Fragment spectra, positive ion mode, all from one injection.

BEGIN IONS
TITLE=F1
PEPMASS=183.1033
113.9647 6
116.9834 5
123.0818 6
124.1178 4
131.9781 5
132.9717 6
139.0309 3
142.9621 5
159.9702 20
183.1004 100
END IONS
Likely inorganic or metal-containing ion. A better scan would help confirm this. (p = 0.77). Eluted at 109 s.

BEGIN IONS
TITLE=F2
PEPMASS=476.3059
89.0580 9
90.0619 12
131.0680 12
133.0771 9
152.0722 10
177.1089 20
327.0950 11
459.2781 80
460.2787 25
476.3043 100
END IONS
Ion formula probably C20H46NO11+. A better scan would help confirm this. Eluted at 171 s.

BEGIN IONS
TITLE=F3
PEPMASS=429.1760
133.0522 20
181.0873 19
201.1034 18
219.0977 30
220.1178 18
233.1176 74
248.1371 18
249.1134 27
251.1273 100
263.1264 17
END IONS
Neutral losses: C6H12O6 to 249.1134. Candidate ion formulas, none certain: C21H25N4O6+ (88% of fragment height). Eluted at 173 s.

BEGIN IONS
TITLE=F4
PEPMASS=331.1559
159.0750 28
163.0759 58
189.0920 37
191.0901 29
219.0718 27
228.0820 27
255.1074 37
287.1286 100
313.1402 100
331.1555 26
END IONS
Ion formula C19H23O5+; adduct and structure open. A better scan would help confirm this. Some main peaks are unassigned, so the spectrum may be mixed. Eluted at 181 s.

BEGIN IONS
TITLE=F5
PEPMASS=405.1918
163.0751 8 C10H11O2+
167.0711 100 C9H11O3+
179.0696 9 C10H11O3+
251.0912 6 C13H15O5+
251.1311 5
272.1531 16
355.1575 15
387.1860 14
388.1784 10
405.1926 25 precursor
END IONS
C22H29O7+; most likely C22H28O7 as [M+H]+. No structure assigned. (p = 0.82). Eluted at 191 s.

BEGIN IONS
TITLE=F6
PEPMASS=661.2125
181.0486 100 C9H9O4+
182.0555 12
199.0521 12
301.1082 9 C17H17O5+
302.1189 8
314.1009 7
319.1119 18 C24H15O+
337.1932 7 C26H25+
343.1052 17
344.1133 7
END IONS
Ion formula probably C32H37O15+. (p = 0.58). Eluted at 202 s.

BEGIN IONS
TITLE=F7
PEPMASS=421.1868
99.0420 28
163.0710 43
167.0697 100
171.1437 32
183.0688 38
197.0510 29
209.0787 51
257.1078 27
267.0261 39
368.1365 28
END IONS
No confident match or formula. Eluted at 206 s.

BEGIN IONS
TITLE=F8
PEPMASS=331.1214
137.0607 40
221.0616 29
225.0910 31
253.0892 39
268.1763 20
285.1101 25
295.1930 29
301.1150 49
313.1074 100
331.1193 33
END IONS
Fragments with one fitting formula: 137.0607 C8H9O2+. Eluted at 218 s.

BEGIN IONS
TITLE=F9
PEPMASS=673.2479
151.0390 12 C8H7O3+
181.0496 100 C9H9O4+
182.0537 11
183.0548 7
199.0648 6
313.0920 13 C14H17O8+
325.0968 6
331.1567 7
343.1108 8 C26H15O+
343.1534 6 C20H23O5+
END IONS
C34H41O14+; most likely C34H40O14 as [M+H]+. No structure assigned. A better scan would help confirm this. (p = 0.82). Eluted at 220 s.

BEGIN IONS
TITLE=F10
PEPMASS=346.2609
163.0860 9
175.1530 8
183.1052 6
211.1672 10
253.1398 6
275.2039 20
293.2084 16
311.2227 100 C18H31O4+ (loss of H2O + NH3)
312.2209 17
346.2603 15 precursor
END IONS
Ion formula probably C18H36NO5+. A better scan would help confirm this. (p = 0.79). Eluted at 236 s.

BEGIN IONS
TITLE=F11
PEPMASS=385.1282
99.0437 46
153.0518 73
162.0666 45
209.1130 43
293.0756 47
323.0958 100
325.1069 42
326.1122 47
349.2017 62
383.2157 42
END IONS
Ion formula probably C21H21O7+. A better scan would help confirm this. Some main peaks are unassigned, so the spectrum may be mixed. Eluted at 240 s.

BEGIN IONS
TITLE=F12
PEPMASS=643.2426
167.0734 37
181.0498 77 C9H9O4+
191.0706 62 C11H11O3+
192.0767 19
235.0988 24
237.0985 15 C9H17O7+
263.0935 19
417.1557 100 C22H25O8+
418.1580 24
643.2354 23 precursor
END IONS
C33H39O13+; most likely C33H38O13 as [M+H]+. No structure assigned. A better scan would help confirm this. (p = 0.77). Eluted at 249 s.

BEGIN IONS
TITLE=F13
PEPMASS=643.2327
167.0745 51
173.0613 29
181.0513 97
191.0693 100 C11H11O3+
195.0573 25
225.0760 38 C11H13O5+
235.0981 41 C13H15O4+
263.0898 25 C14H15O5+
279.1000 25 C18H15O3+
417.1580 92 C15H29O13+
END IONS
C33H39O13+; most likely C33H38O13 as [M+H]+. No structure assigned. A better scan would help confirm this. (p = 0.76). Eluted at 250 s.

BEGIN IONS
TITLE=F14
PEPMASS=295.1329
168.0551 16
171.1361 19
172.1510 10
175.0161 15
190.1313 14
211.0764 100 C14H11O2+ (loss of C5H8O)
212.0722 22
213.0878 12
253.0796 10
295.1364 38
END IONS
Ion formula probably C19H19O3+. Possibly formed in the source. (p = 0.64). Eluted at 281 s.

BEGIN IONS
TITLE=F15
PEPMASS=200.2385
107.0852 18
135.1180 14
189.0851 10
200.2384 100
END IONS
Ion formula C13H30N+; adduct and structure open. A better scan would help confirm this. Eluted at 292 s.

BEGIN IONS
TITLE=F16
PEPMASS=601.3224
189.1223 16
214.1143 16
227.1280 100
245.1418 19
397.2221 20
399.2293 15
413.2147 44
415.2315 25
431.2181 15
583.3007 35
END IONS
Ion formula probably C30H49O12+. Another ion of the same compound would help confirm this. Eluted at 312 s.

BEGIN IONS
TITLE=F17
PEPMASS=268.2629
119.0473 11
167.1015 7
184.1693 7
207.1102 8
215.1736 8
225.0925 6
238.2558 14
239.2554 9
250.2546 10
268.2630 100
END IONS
Ion formula probably C17H34NO+. Eluted at 313 s.

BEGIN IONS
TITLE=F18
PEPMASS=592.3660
227.1271 68 C12H19O4+
369.2368 64
370.2345 40 C20H34O6+•
387.2383 94 C20H35O7+
415.2311 49 C21H35O8+
539.3234 60 C29H47O9+ (loss of 2 H2O + NH3)
557.3301 100 C29H49O10+ (loss of H2O + NH3)
558.3279 49 C28H48NO10+ (loss of CH6O)
575.3472 49
576.3410 38 C28H50NO11+ (loss of CH4)
END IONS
Ion formula C29H54NO11+; adduct and structure open. A better scan would help confirm this. (p = 0.92). Eluted at 314 s.

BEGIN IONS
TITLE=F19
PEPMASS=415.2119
111.0457 6
119.0857 100 C9H11+
120.0851 8
135.0803 16 C9H11O+
147.0649 9 C6H11O4+
223.1486 4 C17H19+
281.1382 7 C15H21O5+
379.2940 4
413.2629 5
415.2101 38 precursor
END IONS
C24H31O6+; most likely C24H30O6 as [M+H]+. No structure assigned. (p = 0.82). Eluted at 316 s.

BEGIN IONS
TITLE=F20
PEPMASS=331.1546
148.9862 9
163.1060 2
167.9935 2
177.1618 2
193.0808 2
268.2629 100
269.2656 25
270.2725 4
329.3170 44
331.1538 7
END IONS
Ion formula probably C14H28NaO5S+. Another ion of the same compound would help confirm this. Some main peaks are unassigned, so the spectrum may be mixed. Eluted at 321 s.

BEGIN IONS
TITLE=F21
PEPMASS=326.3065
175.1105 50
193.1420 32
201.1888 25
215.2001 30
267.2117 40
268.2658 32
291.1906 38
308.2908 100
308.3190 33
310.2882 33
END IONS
Ion formula C20H40NO2+; adduct and structure open. Eluted at 324 s.

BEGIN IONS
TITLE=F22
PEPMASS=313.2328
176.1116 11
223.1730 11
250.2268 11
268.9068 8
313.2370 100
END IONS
Ion formula probably C16H34NaO4+. Another ion of the same compound would help confirm this. Eluted at 355 s.

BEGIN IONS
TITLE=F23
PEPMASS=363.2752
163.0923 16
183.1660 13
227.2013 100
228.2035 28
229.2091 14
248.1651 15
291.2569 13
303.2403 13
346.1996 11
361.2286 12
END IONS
Ion formula probably C19H39O6+. A better scan would help confirm this. Some main peaks are unassigned, so the spectrum may be mixed. Eluted at 357 s.

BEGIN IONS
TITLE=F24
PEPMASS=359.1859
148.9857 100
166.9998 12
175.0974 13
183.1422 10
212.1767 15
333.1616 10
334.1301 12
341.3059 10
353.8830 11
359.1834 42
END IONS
Ion formula C16H32NaO5S+; adduct and structure open. A better scan would help confirm this. Eluted at 360 s.

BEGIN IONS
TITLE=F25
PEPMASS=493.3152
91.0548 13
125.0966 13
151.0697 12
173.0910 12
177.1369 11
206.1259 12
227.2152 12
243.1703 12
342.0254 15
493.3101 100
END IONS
Fragments with one fitting formula: 125.0966 C8H13O+, 91.0548 C7H7+. Often a marker: 91.0548 (benzyl or tropylium); isomers are possible. Eluted at 364 s.

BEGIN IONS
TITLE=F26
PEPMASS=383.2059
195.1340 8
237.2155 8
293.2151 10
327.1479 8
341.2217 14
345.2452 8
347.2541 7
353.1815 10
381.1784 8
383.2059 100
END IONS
Ion formula probably C18H32NaO7+. A better scan would help confirm this. Eluted at 375 s.

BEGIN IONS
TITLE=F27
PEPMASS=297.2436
97.0995 13
121.1046 14
139.1083 9
143.1054 14 C8H15O2+
149.1331 10 C11H17+
165.0754 10
237.2266 10
243.2152 11
257.2375 9
279.2323 100 C18H31O2+ (loss of H2O)
END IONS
C18H33O3+; most likely C18H32O3 as [M+H]+. No structure assigned. (p = 0.72). Eluted at 380 s.

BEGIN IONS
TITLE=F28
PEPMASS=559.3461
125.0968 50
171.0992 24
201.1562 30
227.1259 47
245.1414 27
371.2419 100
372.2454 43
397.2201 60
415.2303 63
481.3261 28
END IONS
Ion formula probably C29H51O10+. A better scan would help confirm this. Some main peaks are unassigned, so the spectrum may be mixed. Eluted at 382 s.

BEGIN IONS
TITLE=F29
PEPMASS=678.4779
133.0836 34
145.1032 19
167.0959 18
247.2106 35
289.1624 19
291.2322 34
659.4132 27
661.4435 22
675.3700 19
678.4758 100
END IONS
Ion formula probably C35H68NO11+. Eluted at 383 s.

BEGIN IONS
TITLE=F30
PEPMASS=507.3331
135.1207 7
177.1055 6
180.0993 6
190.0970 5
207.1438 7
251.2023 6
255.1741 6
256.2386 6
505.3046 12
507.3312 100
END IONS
Ion formula probably C27H48NaO7+. Another ion of the same compound would help confirm this. Eluted at 387 s.

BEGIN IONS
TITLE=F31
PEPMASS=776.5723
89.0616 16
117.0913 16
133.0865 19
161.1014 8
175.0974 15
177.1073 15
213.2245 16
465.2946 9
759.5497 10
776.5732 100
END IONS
Ion formula probably C38H82NO14+. This spectrum alone may not be enough to confirm it. Eluted at 391 s.

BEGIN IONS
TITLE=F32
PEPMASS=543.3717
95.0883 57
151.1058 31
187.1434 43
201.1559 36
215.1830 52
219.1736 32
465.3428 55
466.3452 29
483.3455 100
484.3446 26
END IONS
Ion formula probably C33H51O6+. A better scan would help confirm this. Some main peaks are unassigned, so the spectrum may be mixed. Eluted at 392 s.

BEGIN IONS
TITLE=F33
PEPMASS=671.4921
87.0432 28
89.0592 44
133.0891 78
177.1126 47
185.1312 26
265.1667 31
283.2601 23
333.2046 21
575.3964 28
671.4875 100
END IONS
Ion formula probably C34H71O12+. A better scan would help confirm this. Eluted at 393 s.

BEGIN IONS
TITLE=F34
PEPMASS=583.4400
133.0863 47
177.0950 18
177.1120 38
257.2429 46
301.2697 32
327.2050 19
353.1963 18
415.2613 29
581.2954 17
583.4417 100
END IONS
Ion formula C30H63O10+; adduct and structure open. A better scan would help confirm this. Some main peaks are unassigned, so the spectrum may be mixed. Eluted at 395 s.

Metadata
Source: Homo sapiens
Mass spectrometer: maXis
Preparation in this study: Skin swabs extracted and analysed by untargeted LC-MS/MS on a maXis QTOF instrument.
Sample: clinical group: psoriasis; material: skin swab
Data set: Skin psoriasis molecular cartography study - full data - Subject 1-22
